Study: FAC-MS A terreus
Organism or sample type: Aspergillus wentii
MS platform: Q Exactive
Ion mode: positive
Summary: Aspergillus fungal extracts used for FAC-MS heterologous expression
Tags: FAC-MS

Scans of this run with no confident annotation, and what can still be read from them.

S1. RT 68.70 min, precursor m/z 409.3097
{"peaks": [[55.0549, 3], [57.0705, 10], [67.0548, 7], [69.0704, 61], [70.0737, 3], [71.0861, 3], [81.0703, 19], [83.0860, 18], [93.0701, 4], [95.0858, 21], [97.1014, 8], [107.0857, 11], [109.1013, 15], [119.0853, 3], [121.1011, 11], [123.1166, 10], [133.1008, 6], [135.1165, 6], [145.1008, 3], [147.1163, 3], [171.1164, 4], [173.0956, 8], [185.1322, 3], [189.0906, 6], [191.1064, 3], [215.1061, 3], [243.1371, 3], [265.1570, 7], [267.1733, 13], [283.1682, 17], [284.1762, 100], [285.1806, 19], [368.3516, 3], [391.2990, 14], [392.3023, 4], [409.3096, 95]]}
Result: Small ions: 135.1165 C10H15+, 133.1008 C10H13+, 123.1166 C9H15+, 109.1013 C8H13+, 107.0857 C8H11+, 97.1014 C7H13+, 95.0858 C7H11+.

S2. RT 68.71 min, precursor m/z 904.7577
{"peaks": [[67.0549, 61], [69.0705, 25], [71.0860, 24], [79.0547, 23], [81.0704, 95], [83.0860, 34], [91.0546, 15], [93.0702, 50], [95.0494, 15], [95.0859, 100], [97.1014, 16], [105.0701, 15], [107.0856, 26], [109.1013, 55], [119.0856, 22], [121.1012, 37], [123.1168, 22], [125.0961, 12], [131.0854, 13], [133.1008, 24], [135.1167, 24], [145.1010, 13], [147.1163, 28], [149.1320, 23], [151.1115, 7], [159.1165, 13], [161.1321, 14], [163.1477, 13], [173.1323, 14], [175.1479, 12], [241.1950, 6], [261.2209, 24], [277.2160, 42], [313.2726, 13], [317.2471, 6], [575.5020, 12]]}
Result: Small ions: 173.1323 C13H17+, 163.1477 C12H19+, 161.1321 C12H17+, 159.1165 C12H15+, 151.1115 C10H15O+, 149.1320 C11H17+, 147.1163 C11H15+, 145.1010 C11H13+, 135.1167 C10H15+, 133.1008 C10H13+, 131.0854 C10H11+, 125.0961 C8H13O+, 123.1168 C9H15+, 119.0856 C9H11+, 109.1013 C8H13+, 107.0856 C8H11+, 105.0701 C8H9+, 97.1014 C7H13+, 95.0859 C7H11+, 95.0494 C6H7O+, 93.0702 C7H9+, 91.0546 C7H7+.

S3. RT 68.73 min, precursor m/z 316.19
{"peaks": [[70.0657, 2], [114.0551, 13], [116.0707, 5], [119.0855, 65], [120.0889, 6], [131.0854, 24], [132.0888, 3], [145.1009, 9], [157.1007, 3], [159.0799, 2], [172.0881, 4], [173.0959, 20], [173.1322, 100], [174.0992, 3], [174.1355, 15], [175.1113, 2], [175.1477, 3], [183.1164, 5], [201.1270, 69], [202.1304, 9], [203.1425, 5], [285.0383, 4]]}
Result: Small ions: 173.1322 C13H17+, 145.1009 C11H13+, 131.0854 C10H11+, 119.0855 C9H11+, 114.0551 C5H8NO2+.

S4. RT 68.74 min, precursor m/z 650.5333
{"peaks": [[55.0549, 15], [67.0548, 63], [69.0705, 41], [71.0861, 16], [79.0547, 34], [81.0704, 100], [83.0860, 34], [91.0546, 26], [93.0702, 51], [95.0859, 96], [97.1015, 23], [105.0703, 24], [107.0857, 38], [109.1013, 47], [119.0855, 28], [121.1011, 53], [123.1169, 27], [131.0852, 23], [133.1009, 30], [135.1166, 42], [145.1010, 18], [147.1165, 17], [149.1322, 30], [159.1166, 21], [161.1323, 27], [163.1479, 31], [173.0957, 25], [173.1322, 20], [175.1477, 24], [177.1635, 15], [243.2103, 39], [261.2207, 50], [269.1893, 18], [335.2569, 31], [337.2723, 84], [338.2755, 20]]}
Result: Small ions: 173.1322 C13H17+, 163.1479 C12H19+, 161.1323 C12H17+, 159.1166 C12H15+, 149.1322 C11H17+, 147.1165 C11H15+, 145.1010 C11H13+, 135.1166 C10H15+, 133.1009 C10H13+, 131.0852 C10H11+, 123.1169 C9H15+, 119.0855 C9H11+, 109.1013 C8H13+, 107.0857 C8H11+, 97.1015 C7H13+, 95.0859 C7H11+, 93.0702 C7H9+, 91.0546 C7H7+.

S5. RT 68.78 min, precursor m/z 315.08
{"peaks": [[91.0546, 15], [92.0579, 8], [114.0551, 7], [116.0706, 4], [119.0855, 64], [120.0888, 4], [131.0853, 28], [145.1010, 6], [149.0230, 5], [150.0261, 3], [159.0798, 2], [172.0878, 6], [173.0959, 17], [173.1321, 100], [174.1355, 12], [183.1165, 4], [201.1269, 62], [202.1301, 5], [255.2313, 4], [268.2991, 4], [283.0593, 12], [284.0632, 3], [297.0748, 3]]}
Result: Small ions: 145.1010 C11H13+, 131.0853 C10H11+, 119.0855 C9H11+, 114.0551 C5H8NO2+, 91.0546 C7H7+.

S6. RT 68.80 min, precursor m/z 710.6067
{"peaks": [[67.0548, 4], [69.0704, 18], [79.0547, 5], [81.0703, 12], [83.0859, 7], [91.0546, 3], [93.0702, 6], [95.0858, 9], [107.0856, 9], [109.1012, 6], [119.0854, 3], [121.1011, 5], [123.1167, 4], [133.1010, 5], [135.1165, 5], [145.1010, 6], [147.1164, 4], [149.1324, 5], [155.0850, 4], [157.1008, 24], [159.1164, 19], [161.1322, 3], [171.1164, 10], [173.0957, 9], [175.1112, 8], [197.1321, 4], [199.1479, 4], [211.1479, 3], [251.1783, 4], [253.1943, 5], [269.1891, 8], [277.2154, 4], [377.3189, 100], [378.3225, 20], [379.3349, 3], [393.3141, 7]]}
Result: Small ions: 171.1164 C13H15+, 159.1164 C12H15+, 157.1008 C12H13+, 145.1010 C11H13+, 135.1165 C10H15+, 133.1010 C10H13+, 109.1012 C8H13+, 107.0856 C8H11+, 95.0858 C7H11+, 93.0702 C7H9+, 83.0859 C6H11+.

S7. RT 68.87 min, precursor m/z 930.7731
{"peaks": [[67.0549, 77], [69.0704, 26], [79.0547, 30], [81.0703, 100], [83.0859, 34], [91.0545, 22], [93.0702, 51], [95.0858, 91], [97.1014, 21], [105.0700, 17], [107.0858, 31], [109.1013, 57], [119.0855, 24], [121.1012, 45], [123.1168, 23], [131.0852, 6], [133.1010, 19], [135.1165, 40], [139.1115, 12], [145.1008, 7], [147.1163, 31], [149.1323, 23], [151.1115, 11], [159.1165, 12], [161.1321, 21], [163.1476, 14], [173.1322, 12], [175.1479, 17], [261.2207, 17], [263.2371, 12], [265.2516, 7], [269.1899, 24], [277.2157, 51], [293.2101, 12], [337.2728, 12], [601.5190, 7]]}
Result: Tentative composition C57H102NO8+.

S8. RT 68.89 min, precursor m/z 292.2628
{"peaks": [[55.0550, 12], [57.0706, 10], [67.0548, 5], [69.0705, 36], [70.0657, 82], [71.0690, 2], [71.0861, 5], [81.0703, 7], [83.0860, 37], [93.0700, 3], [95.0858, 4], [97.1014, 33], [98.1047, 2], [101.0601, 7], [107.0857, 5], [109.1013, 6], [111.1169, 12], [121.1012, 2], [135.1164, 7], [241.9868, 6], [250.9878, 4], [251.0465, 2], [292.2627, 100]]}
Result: Small ions: 135.1164 C10H15+, 111.1169 C8H15+, 109.1013 C8H13+, 107.0857 C8H11+, 97.1014 C7H13+.

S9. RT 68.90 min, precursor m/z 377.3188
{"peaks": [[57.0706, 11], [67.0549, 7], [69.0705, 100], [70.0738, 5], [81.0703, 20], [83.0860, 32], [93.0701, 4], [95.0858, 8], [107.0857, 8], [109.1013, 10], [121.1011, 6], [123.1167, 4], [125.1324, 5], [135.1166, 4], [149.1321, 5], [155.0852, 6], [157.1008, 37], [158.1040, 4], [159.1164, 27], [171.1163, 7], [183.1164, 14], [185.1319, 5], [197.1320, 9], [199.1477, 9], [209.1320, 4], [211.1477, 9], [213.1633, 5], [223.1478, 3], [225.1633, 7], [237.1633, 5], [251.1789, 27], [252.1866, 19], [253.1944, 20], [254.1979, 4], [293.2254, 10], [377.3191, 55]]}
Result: Small ions: 171.1163 C13H15+, 159.1164 C12H15+, 157.1008 C12H13+, 155.0852 C12H11+, 125.1324 C9H17+, 109.1013 C8H13+, 107.0857 C8H11+, 95.0858 C7H11+.

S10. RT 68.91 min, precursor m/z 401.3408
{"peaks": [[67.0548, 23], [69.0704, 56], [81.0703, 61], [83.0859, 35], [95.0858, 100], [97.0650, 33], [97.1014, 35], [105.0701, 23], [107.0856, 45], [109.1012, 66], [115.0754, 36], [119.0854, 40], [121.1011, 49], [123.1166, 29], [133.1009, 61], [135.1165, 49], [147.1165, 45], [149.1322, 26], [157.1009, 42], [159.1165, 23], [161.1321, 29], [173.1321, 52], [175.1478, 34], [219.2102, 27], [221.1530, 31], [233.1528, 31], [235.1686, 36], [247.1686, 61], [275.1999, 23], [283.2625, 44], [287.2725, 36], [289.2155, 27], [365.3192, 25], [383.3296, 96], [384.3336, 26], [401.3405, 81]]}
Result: Small ions: 173.1321 C13H17+, 161.1321 C12H17+, 159.1165 C12H15+, 157.1009 C12H13+, 149.1322 C11H17+, 147.1165 C11H15+, 135.1165 C10H15+, 133.1009 C10H13+, 123.1166 C9H15+, 119.0854 C9H11+, 115.0754 C6H11O2+, 109.1012 C8H13+, 107.0856 C8H11+, 105.0701 C8H9+, 97.1014 C7H13+, 97.0650 C6H9O+, 95.0858 C7H11+.

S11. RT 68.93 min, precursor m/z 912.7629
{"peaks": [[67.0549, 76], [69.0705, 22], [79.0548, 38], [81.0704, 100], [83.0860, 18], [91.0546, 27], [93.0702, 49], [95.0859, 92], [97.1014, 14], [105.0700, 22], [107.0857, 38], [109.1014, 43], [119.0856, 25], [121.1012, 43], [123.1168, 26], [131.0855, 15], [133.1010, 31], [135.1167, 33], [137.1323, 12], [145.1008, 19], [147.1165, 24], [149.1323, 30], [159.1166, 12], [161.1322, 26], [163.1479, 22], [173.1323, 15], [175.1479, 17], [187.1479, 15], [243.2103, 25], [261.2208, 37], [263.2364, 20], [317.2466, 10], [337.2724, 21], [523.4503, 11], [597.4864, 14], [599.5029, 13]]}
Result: Small ions: 173.1323 C13H17+, 163.1479 C12H19+, 161.1322 C12H17+, 159.1166 C12H15+, 149.1323 C11H17+, 147.1165 C11H15+, 145.1008 C11H13+, 137.1323 C10H17+, 135.1167 C10H15+, 133.1010 C10H13+, 131.0855 C10H11+, 123.1168 C9H15+, 119.0856 C9H11+, 109.1014 C8H13+, 107.0857 C8H11+, 105.0700 C8H9+, 97.1014 C7H13+, 95.0859 C7H11+.

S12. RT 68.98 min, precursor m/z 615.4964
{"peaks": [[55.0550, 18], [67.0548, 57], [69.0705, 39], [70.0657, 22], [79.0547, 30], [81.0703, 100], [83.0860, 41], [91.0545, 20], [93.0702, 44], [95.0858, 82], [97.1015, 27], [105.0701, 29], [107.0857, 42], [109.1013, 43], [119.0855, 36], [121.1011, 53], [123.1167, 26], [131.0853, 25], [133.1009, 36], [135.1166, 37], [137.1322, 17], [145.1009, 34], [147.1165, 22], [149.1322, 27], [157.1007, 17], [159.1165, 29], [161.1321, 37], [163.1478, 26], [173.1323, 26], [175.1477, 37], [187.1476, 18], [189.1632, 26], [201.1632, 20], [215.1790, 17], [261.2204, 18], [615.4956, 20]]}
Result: Small ions: 173.1323 C13H17+, 163.1478 C12H19+, 161.1321 C12H17+, 159.1165 C12H15+, 157.1007 C12H13+, 149.1322 C11H17+, 147.1165 C11H15+, 145.1009 C11H13+, 137.1322 C10H17+, 135.1166 C10H15+, 133.1009 C10H13+, 131.0853 C10H11+, 123.1167 C9H15+, 119.0855 C9H11+, 109.1013 C8H13+, 107.0857 C8H11+, 105.0701 C8H9+, 97.1015 C7H13+, 95.0858 C7H11+, 93.0702 C7H9+, 91.0545 C7H7+.

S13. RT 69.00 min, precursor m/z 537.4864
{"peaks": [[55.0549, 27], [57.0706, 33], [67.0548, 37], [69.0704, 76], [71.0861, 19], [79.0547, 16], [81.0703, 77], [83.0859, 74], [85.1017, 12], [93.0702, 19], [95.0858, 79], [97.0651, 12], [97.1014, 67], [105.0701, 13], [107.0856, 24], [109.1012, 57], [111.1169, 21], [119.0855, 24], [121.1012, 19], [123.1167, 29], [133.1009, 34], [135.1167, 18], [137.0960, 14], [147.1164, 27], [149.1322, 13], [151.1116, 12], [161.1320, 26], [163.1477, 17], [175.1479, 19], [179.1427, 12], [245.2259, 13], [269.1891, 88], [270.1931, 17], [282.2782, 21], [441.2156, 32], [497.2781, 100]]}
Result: Small ions: 163.1477 C12H19+, 161.1320 C12H17+, 151.1116 C10H15O+, 149.1322 C11H17+, 147.1164 C11H15+, 137.0960 C9H13O+, 135.1167 C10H15+, 133.1009 C10H13+, 123.1167 C9H15+, 119.0855 C9H11+, 111.1169 C8H15+, 109.1012 C8H13+, 107.0856 C8H11+, 105.0701 C8H9+, 97.1014 C7H13+, 97.0651 C6H9O+, 95.0858 C7H11+.

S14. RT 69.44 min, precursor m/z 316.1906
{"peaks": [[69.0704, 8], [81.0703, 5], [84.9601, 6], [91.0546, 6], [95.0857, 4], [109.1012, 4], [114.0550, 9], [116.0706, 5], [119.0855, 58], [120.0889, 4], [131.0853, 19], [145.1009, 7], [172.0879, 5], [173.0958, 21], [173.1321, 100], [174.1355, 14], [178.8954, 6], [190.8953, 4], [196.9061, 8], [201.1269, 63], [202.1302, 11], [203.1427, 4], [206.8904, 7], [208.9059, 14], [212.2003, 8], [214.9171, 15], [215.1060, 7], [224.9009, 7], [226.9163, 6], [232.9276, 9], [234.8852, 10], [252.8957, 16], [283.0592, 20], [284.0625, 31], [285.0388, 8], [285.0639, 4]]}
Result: Small ions: 173.1321 C13H17+, 145.1009 C11H13+, 131.0853 C10H11+, 119.0855 C9H11+, 116.0706 C5H10NO2+, 114.0550 C5H8NO2+, 91.0546 C7H7+.

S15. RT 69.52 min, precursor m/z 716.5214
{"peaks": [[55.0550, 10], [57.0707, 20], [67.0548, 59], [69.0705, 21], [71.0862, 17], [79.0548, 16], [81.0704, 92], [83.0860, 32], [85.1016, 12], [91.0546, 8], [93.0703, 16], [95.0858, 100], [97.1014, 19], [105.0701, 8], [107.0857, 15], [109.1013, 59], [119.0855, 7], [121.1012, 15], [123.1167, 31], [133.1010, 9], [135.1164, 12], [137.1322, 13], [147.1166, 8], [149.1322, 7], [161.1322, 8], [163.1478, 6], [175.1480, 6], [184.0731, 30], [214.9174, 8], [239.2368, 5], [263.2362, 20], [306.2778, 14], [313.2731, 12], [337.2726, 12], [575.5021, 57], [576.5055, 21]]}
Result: Small ions: 163.1478 C12H19+, 161.1322 C12H17+, 149.1322 C11H17+, 147.1166 C11H15+, 137.1322 C10H17+, 135.1164 C10H15+, 133.1010 C10H13+, 123.1167 C9H15+, 119.0855 C9H11+, 109.1013 C8H13+, 107.0857 C8H11+, 105.0701 C8H9+, 97.1014 C7H13+, 95.0858 C7H11+.

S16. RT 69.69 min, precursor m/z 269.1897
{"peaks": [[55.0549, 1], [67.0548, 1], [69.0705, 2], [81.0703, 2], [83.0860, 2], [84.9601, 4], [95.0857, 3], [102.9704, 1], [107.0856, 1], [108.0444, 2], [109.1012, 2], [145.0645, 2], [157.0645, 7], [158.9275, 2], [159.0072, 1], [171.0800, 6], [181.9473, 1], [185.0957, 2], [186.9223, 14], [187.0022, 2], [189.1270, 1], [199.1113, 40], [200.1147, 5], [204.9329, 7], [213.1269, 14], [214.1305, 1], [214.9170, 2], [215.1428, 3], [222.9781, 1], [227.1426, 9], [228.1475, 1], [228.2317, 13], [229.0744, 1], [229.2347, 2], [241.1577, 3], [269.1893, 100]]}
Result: Small ions: 109.1012 C8H13+, 95.0857 C7H11+.

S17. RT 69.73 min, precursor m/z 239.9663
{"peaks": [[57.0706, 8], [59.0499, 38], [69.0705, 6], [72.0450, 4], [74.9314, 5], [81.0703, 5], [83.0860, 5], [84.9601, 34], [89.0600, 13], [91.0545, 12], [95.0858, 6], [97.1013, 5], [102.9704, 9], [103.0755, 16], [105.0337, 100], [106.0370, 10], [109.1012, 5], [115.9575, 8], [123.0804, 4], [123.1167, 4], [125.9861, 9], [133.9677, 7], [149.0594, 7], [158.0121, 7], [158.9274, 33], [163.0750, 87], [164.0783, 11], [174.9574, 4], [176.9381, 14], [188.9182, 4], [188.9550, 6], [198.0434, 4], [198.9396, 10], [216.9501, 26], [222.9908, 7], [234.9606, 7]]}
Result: Unknown.

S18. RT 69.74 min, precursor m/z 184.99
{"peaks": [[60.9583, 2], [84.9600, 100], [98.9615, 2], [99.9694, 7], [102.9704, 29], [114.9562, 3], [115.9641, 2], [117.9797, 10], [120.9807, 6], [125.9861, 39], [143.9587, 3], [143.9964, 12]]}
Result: Likely inorganic or metal-containing ion.
